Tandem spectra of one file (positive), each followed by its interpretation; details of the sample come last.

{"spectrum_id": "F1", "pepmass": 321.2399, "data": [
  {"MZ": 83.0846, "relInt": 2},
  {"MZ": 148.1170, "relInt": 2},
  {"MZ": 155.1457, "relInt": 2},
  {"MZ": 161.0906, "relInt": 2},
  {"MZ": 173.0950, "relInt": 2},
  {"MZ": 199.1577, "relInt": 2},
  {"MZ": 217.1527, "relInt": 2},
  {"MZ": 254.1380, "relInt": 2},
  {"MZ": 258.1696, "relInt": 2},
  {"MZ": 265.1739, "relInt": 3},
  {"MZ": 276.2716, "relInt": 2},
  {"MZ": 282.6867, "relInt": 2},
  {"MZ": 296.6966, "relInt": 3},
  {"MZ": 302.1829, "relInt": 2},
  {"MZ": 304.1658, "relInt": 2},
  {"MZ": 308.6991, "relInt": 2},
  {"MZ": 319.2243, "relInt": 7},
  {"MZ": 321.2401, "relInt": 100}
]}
Composition C18H34NaO3+; not identified further. This ion alone may not settle the call. RT = 445 s

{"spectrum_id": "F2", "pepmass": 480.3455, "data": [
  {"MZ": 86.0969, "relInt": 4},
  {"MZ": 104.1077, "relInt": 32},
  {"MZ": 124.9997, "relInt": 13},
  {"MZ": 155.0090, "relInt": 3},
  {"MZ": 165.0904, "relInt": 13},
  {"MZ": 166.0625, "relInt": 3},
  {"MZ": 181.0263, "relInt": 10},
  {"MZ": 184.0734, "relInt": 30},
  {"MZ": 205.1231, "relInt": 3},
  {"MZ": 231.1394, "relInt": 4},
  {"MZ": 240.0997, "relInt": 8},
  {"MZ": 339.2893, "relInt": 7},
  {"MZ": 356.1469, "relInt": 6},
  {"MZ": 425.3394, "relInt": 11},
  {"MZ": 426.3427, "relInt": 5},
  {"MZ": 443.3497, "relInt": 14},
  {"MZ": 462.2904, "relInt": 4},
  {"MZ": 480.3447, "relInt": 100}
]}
C24H51NO6P+; most likely C24H50NO6P as [M+H]+. No structure assigned. Class: Glycerophospholipids. Estimated probability 0.88. RT = 453 s.
Fragment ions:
  480.3447 C24H51NO6P+ (precursor)
  425.3394 C22H50O5P+ (loss of C2HNO)
  339.2893 C21H39O3+
  240.0997 C8H19NO5P+
  231.1394 C15H19O2+
  205.1231 C13H17O2+
  184.0734 C5H15NO4P+
  181.0263 C5H10O5P+
  166.0625 C5H13NO3P+
  165.0904 C10H13O2+
  124.9997 C2H6O4P+
  104.1077 C5H14NO+
  86.0969 C5H12N+

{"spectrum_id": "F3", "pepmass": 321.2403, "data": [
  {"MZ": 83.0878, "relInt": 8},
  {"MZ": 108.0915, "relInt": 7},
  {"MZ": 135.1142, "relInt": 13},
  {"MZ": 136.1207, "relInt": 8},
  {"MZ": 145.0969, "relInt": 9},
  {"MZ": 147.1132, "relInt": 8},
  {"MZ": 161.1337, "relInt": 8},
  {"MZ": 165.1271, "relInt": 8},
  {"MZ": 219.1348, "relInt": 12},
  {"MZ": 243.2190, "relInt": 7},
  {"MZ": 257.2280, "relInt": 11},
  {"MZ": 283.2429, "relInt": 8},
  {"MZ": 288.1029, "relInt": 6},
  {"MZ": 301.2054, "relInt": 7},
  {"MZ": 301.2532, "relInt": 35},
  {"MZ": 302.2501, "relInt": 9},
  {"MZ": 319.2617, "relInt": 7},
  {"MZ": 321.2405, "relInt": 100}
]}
Tentative composition C18H34NaO3+. This ion alone may not settle the call. RT = 455 s

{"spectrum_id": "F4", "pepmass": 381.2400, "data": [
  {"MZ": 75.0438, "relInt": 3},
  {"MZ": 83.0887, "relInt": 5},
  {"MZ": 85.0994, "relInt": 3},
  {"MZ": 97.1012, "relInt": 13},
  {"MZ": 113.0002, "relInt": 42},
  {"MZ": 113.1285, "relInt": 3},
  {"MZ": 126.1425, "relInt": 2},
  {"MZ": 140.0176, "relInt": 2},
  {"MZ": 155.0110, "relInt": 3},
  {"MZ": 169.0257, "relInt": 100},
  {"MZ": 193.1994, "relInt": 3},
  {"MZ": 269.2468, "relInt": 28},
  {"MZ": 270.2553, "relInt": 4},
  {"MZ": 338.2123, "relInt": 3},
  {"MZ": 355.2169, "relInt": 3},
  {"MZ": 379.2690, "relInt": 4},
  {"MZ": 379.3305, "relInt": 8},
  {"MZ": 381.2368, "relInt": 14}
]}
Tentative composition C18H38O6P+. A better scan would help confirm this. Estimated probability 0.73. RT = 454 s.
Fragment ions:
  381.2368 C18H38O6P+ (precursor)
  269.2468 C17H33O2+
  169.0257 C4H10O5P+
  113.0002 CH6O4P+
  97.1012 C7H13+

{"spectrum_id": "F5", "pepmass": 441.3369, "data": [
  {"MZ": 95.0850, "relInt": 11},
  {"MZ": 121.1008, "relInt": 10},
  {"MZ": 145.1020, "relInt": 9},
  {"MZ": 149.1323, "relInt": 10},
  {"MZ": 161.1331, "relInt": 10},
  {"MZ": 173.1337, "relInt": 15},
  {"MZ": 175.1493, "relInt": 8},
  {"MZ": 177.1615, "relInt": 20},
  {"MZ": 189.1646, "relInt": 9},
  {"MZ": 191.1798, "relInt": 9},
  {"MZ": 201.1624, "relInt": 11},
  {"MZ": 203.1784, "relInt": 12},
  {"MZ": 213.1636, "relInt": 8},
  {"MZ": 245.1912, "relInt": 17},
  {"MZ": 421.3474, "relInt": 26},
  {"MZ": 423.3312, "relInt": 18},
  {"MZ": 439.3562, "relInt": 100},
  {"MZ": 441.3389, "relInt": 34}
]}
Tentative composition C29H45O3+. RT = 461 s

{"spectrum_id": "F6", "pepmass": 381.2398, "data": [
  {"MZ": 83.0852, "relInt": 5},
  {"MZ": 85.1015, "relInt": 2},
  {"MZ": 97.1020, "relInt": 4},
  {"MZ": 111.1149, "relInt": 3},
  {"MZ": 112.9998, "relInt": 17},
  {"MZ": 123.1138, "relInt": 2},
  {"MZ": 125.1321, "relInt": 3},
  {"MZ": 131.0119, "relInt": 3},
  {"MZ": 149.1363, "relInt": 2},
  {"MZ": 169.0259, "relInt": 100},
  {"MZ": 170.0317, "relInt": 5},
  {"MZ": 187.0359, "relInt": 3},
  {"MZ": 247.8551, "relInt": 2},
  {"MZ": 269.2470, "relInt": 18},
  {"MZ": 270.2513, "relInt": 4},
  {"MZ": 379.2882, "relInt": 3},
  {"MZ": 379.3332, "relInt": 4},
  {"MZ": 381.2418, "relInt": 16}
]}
Tentative composition C18H38O6P+. A better scan would help confirm this. Estimated probability 0.74. RT = 456 s.
Fragment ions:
  381.2418 C18H38O6P+ (precursor)
  269.2470 C17H33O2+
  169.0259 C4H10O5P+
  112.9998 CH6O4P+
  83.0852 C6H11+

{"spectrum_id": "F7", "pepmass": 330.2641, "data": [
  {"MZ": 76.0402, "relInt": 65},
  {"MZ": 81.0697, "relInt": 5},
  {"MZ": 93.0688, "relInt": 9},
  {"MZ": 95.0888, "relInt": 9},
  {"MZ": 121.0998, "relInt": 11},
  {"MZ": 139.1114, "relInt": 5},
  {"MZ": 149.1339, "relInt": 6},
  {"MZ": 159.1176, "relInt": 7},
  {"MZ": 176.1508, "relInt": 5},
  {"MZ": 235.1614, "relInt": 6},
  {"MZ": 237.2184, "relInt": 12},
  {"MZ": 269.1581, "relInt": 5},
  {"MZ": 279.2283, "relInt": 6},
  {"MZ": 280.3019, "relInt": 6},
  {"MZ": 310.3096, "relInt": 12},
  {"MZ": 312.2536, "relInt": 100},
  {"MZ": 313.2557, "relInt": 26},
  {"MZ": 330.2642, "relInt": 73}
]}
Tentatively 3-hydroxyhexadecanoyl glycine, CCCCCCCCCCCCCC(O)CC(=O)NCC(=O)O or a related isomer (C18H35NO4, [M+H]+). A better scan would help confirm this. Estimated probability 0.54. RT = 451 s.
Candidates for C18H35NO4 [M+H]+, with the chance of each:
  3-hydroxyhexadecanoyl glycine, CCCCCCCCCCCCCC(O)CC(=O)NCC(=O)O, p=18%
  none of these, p=82%
Fragment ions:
  330.2642 C18H36NO4+ (precursor)
  312.2536 C18H34NO3+ (loss of H2O)
  159.1176 C12H15+
  149.1339 C11H17+
  139.1114 C9H15O+
  93.0688 C7H9+
  81.0697 C6H9+
  76.0402 C2H6NO2+

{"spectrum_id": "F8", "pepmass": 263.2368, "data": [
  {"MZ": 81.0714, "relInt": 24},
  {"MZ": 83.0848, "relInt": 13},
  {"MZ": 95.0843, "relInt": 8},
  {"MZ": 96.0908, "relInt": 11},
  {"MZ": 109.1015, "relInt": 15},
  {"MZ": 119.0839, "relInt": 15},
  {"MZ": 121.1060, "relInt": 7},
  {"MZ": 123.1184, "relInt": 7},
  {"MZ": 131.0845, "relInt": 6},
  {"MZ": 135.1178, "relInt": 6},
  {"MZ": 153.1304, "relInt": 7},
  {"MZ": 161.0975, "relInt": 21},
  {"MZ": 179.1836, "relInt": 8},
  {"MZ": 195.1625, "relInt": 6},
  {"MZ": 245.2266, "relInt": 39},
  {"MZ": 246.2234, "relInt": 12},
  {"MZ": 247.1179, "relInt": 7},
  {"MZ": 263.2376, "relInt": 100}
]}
Composition C18H31O+; not identified further. RT = 448 s

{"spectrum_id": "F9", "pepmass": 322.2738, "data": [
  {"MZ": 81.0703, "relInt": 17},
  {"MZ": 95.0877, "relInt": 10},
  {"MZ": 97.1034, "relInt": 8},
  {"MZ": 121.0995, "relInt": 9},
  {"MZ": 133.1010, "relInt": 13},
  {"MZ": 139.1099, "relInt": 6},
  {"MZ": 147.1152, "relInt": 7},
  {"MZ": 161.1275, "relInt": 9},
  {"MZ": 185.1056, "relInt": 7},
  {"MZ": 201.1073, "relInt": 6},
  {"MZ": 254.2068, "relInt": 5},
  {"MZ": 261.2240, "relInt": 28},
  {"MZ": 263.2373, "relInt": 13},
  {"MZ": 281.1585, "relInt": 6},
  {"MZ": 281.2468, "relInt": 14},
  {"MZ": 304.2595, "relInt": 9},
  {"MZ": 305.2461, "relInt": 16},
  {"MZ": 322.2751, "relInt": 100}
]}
Composition C20H36NO2+; not identified further. RT = 458 s

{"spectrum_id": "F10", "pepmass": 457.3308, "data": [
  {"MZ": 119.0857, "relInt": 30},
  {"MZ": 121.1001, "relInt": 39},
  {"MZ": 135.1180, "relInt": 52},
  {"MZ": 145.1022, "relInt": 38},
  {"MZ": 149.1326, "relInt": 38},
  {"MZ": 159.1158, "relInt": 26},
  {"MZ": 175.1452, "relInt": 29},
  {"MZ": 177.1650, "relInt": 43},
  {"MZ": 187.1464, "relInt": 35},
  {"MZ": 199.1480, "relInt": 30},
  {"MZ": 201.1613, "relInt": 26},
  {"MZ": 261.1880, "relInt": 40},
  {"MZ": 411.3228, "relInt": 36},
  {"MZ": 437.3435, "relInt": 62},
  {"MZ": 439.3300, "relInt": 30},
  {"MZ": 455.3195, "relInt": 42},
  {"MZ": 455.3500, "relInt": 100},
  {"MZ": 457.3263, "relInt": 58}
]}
By mass alone: 149.1326 C11H17+, 145.1022 C11H13+, 135.1180 C10H15+, 119.0857 C9H11+. RT = 455 s

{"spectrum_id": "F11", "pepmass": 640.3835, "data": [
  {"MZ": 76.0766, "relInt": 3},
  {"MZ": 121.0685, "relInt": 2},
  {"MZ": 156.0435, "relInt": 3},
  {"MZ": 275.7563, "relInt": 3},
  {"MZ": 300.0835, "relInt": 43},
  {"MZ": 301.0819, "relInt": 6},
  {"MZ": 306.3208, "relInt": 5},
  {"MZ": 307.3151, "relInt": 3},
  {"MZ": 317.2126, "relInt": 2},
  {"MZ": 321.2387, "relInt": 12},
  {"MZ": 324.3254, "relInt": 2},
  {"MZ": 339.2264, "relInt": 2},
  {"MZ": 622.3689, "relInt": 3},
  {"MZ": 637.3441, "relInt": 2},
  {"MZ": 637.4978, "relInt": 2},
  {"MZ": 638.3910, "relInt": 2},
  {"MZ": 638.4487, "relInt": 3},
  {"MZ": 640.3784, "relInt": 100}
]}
Ranked ion formulas (unconfirmed): C35H55NNaO8+ (score 0.17, explains 59%). By mass alone: 76.0766 C3H10NO+. RT = 455 s

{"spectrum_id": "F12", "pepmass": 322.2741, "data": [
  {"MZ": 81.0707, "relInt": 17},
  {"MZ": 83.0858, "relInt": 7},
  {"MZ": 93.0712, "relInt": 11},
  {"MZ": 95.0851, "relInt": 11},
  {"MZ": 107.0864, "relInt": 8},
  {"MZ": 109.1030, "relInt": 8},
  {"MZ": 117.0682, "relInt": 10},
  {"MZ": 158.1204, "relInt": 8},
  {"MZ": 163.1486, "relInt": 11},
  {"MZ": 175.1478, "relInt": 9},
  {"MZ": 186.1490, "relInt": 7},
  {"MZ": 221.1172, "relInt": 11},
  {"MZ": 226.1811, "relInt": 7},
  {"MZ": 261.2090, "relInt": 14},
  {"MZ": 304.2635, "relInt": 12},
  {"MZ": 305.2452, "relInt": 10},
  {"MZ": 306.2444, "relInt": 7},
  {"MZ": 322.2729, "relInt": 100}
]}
C20H36NO2+; most likely C20H35NO2 as [M+H]+. No structure assigned. RT = 459 s

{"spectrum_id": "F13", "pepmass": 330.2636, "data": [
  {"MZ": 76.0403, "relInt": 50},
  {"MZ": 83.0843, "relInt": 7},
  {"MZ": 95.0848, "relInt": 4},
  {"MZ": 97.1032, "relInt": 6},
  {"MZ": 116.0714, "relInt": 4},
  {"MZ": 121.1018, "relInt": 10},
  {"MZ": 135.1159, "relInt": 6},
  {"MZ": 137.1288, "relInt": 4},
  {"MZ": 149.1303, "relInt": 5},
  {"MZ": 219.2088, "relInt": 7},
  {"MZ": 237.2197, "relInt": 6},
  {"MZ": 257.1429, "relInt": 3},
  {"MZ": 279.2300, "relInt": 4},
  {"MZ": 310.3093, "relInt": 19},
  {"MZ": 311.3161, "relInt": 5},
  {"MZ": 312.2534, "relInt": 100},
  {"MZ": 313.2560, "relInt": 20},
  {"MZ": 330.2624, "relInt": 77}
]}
C18H36NO4+; most likely C18H35NO4 as [M+H]+. No structure assigned. Class: Carboxylic acids and derivatives. Estimated probability 0.94. RT = 453 s.
Candidates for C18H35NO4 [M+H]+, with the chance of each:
  3-hydroxyhexadecanoyl glycine, CCCCCCCCCCCCCC(O)CC(=O)NCC(=O)O, p=30%
  none of these, p=70%
Fragment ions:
  330.2624 C18H36NO4+ (precursor)
  312.2534 C18H34NO3+ (loss of H2O)
  135.1159 C10H15+
  121.1018 C9H13+
  116.0714 C5H10NO2+
  95.0848 C7H11+
  76.0403 C2H6NO2+

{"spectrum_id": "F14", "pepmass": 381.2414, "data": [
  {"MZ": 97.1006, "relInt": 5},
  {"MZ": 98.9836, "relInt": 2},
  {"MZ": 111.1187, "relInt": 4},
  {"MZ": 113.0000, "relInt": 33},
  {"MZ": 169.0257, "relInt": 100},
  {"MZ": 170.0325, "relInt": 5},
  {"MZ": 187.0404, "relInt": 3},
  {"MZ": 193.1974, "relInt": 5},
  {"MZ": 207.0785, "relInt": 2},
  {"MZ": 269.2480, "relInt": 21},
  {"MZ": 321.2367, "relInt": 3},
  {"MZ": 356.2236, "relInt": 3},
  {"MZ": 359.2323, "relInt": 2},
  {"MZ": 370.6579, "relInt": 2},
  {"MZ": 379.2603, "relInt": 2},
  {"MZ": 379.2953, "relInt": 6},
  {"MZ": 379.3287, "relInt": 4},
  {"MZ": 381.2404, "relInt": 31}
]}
Tentative composition C18H38O6P+. A better scan would help confirm this. Estimated probability 0.72. RT = 455 s.
Fragment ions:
  381.2404 C18H38O6P+ (precursor)
  269.2480 C17H33O2+
  169.0257 C4H10O5P+
  113.0000 CH6O4P+
  97.1006 C7H13+

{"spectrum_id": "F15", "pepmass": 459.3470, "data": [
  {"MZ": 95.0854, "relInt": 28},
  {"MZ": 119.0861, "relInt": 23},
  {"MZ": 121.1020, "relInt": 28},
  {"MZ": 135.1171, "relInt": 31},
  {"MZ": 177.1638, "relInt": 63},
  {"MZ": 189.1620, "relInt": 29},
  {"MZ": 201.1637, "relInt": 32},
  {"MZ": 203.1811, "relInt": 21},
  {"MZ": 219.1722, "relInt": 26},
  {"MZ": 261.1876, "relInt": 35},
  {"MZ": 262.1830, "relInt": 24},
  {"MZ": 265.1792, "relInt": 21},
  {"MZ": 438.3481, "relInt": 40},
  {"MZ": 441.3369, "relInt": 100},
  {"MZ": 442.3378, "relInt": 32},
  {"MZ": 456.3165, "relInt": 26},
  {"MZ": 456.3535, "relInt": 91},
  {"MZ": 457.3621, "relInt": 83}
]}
Composition C29H47O4+; not identified further. RT = 461 s

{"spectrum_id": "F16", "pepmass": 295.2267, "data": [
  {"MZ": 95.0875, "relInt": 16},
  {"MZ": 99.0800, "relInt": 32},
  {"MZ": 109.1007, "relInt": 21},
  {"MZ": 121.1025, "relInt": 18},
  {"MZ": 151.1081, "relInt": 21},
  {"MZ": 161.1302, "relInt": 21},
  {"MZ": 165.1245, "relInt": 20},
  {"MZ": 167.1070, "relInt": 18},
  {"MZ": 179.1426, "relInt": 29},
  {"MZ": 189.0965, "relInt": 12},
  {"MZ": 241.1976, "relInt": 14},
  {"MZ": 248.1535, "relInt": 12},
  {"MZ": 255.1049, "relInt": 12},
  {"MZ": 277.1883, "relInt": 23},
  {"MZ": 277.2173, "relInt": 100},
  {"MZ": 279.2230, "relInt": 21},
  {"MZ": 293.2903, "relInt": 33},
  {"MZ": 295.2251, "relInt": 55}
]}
Composition C18H31O3+; not identified further. RT = 454 s

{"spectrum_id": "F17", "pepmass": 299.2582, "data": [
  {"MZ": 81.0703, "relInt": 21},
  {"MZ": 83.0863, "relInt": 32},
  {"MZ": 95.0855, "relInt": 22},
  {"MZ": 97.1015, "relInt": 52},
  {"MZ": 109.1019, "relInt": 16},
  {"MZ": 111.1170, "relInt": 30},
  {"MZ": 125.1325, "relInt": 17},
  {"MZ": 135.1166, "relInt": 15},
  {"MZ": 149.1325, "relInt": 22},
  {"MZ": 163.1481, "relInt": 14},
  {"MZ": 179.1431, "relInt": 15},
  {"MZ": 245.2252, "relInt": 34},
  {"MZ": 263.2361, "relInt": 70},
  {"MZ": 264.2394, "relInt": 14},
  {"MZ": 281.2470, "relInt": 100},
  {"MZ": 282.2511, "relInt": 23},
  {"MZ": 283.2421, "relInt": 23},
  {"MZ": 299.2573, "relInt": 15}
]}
Composition C18H35O3+; not identified further. Estimated probability 1.00. RT = 444 s.
Fragment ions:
  299.2573 C18H35O3+ (precursor)
  281.2470 C18H33O2+ (loss of H2O)
  263.2361 C18H31O+ (loss of 2 H2O)
  245.2252 C18H29+ (loss of 3 H2O)
  163.1481 C12H19+
  149.1325 C11H17+
  135.1166 C10H15+
  125.1325 C9H17+
  111.1170 C8H15+
  109.1019 C8H13+
  97.1015 C7H13+
  95.0855 C7H11+
  83.0863 C6H11+
  81.0703 C6H9+

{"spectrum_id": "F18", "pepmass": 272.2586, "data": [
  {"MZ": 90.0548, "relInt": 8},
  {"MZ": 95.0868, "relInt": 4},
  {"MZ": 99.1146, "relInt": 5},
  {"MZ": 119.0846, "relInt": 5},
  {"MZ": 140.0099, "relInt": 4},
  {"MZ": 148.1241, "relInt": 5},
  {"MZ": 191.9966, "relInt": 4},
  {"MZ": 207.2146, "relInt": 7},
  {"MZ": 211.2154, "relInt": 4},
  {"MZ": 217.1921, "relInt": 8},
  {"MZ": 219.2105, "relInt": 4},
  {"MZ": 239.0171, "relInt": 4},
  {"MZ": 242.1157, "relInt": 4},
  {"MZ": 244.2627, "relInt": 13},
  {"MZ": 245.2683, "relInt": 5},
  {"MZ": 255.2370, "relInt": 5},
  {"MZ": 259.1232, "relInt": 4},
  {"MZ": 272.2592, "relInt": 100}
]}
Composition C16H34NO2+; not identified further. RT = 460 s

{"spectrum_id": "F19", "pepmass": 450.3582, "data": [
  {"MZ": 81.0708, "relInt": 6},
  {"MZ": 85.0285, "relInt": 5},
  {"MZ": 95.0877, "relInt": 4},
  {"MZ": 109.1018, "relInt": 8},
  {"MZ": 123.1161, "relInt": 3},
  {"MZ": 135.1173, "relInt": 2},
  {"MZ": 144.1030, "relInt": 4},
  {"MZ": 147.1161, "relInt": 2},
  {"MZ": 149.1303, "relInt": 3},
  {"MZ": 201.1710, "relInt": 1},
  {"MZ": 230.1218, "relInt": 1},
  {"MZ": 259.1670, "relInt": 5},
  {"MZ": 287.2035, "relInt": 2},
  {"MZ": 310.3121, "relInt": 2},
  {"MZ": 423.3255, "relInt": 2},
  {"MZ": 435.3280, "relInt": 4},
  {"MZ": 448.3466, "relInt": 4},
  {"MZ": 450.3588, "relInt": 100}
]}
Composition C27H48NO4+; not identified further. RT = 451 s

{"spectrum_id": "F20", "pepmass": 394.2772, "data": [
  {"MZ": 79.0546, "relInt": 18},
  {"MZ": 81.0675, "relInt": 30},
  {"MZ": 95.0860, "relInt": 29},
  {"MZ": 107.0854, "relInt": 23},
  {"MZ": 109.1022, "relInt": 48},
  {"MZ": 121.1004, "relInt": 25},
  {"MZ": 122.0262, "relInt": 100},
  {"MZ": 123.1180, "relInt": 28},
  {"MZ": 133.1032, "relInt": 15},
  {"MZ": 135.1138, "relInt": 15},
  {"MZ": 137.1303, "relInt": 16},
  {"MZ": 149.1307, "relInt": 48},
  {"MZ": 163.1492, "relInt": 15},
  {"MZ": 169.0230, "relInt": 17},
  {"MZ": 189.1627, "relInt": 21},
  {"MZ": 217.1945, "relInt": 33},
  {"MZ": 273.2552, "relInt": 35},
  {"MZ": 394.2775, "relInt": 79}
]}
Tentative composition C23H40NO2S+. Estimated probability 0.59. RT = 443 s.
Candidates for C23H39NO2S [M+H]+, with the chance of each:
  S-geranylgeranyl-cysteine, CC(C)=CCCC(C)=CCCC(C)=CCCC(C)=CCSCC(N)C(=O)O, p=44%
  none of these, p=56%
Fragment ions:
  394.2775 C23H40NO2S+ (precursor)
  217.1945 C16H25+
  189.1627 C14H21+
  163.1492 C12H19+
  123.1180 C9H15+
  122.0262 C3H8NO2S+
  121.1004 C9H13+
  109.1022 C8H13+
  107.0854 C8H11+
  95.0860 C7H11+
  79.0546 C6H7+

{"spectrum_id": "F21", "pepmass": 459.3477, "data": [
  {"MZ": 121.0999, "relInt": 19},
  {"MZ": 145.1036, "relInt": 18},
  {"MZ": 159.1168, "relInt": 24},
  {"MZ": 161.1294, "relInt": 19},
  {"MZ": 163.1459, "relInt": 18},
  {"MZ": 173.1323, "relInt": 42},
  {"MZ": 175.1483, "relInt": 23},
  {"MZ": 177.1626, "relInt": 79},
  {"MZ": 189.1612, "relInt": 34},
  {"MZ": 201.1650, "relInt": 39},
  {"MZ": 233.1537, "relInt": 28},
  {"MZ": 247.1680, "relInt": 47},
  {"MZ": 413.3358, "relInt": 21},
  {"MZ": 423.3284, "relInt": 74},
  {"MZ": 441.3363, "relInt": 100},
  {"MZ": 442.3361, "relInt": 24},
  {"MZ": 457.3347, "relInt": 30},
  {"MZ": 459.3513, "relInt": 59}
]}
C29H47O4+; most likely C29H46O4 as [M+H]+. No structure assigned. Estimated probability 0.81. RT = 446 s.
Fragment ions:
  459.3513 C29H47O4+ (precursor)
  441.3363 C29H45O3+ (loss of H2O)
  423.3284 C29H43O2+ (loss of 2 H2O)
  247.1680 C16H23O2+
  233.1537 C15H21O2+
  201.1650 C15H21+
  175.1483 C13H19+
  173.1323 C13H17+
  159.1168 C12H15+

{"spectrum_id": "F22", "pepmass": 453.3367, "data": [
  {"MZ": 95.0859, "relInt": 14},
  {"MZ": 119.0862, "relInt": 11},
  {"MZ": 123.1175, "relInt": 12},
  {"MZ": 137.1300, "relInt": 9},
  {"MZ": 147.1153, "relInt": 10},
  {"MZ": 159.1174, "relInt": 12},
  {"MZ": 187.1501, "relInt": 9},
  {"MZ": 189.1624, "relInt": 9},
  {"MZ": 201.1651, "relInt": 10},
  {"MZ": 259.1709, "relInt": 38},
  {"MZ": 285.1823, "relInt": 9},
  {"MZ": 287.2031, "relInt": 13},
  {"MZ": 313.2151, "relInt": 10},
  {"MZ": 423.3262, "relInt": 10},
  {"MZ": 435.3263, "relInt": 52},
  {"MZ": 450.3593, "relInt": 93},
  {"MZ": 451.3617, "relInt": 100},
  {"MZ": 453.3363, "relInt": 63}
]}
Tentative composition C30H45O3+. RT = 450 s

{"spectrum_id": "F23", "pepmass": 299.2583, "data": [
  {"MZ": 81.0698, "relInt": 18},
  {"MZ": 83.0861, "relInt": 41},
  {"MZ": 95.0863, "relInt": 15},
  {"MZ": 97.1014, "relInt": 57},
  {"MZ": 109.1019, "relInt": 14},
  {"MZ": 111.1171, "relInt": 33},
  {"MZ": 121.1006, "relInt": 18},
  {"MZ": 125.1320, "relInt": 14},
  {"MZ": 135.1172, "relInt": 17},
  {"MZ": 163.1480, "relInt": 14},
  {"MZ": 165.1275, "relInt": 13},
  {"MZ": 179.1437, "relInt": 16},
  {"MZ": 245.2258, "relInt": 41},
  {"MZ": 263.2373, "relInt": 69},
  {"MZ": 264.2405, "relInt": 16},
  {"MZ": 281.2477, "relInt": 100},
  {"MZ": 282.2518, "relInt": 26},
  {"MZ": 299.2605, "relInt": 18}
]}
Composition C18H35O3+; not identified further. Estimated probability 1.00. RT = 448 s.
Fragment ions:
  299.2605 C18H35O3+ (precursor)
  281.2477 C18H33O2+ (loss of H2O)
  263.2373 C18H31O+ (loss of 2 H2O)
  245.2258 C18H29+ (loss of 3 H2O)
  163.1480 C12H19+
  135.1172 C10H15+
  125.1320 C9H17+
  121.1006 C9H13+
  111.1171 C8H15+
  109.1019 C8H13+
  97.1014 C7H13+
  95.0863 C7H11+
  83.0861 C6H11+
  81.0698 C6H9+

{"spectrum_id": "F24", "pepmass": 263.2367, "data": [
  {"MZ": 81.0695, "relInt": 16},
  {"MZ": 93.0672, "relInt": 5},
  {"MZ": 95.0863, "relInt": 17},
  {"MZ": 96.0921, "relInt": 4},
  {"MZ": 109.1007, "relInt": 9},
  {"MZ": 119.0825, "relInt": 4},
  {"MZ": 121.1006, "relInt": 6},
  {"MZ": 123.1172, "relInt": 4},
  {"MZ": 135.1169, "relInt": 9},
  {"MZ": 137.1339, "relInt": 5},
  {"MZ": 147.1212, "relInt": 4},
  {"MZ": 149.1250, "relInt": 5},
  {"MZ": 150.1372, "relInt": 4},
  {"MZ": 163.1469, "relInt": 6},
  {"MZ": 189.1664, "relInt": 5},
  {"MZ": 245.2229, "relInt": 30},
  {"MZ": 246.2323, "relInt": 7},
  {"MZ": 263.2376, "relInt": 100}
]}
Composition C18H31O+; not identified further. RT = 446 s

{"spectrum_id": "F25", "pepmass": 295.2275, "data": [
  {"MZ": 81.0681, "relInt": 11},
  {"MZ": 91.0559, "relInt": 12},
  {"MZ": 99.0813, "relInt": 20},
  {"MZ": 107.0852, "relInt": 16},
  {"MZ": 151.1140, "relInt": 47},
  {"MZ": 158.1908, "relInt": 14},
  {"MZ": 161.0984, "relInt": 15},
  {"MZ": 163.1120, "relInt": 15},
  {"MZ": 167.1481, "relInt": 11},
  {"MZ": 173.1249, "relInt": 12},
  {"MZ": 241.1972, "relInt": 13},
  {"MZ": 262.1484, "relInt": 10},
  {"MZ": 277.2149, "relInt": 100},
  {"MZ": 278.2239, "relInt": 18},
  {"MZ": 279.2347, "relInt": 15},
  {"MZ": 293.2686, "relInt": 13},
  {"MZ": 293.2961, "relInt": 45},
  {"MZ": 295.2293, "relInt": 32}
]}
Composition C18H31O3+; not identified further. RT = 456 s

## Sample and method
Species: Mus musculus
Instrument: maXis
Study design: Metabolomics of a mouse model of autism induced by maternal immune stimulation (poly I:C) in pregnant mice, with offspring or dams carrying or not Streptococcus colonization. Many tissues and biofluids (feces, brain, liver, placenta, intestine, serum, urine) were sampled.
This injection: treatment: saline, Streptococcus; material: cecum
Study: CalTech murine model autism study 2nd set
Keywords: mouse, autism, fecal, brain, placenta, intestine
